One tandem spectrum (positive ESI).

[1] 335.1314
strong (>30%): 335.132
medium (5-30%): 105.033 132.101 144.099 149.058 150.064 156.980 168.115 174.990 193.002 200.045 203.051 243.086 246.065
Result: No confident formula. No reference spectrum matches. Elutes at 0.3 min.

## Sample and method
Organism: Homo sapiens
Acquired on: impact
Study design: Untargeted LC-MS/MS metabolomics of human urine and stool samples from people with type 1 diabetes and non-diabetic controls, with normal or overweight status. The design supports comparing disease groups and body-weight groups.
Sample metadata: material: Stool; method: C18 RP-UHPLC, positive mode, Bruker Maxis Impact
Study: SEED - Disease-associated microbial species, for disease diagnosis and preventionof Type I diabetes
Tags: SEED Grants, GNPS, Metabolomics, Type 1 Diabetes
